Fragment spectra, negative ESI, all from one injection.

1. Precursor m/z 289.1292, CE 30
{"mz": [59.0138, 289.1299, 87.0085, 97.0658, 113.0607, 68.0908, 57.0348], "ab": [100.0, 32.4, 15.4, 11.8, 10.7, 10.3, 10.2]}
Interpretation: Best ion formula, uncertain: C13H21O7-. Estimated probability 0.77. The spectrum may be mixed. Retention time: 296 s.
Peak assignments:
  289.1299: C13H21O7- (precursor)
  113.0607: C6H9O2- loss of C7H12O5
  97.0658: C6H9O- loss of C7H12O6
  87.0085: C3H3O3-
  59.0138: C2H3O2-
  57.0348: C3H5O-

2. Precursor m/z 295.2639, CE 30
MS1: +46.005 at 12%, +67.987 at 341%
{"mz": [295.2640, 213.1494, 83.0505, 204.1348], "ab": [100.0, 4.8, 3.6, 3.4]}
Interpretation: Best ion formula, uncertain: C19H35O2-. This scan alone may not settle the call. Retention time: 296 s.

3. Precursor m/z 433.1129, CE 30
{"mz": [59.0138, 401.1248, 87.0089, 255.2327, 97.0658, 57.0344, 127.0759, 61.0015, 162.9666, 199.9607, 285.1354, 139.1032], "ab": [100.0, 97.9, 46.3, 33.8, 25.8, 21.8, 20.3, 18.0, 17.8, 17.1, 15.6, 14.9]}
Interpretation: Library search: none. No confident formula. The spectrum may be mixed. Retention time: 296 s.

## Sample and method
Mass spectrometer: Thermo Orbitrap ID-X Tribrid
Run type: pooled QC
Method: negative mode lipidomics, C18
Sample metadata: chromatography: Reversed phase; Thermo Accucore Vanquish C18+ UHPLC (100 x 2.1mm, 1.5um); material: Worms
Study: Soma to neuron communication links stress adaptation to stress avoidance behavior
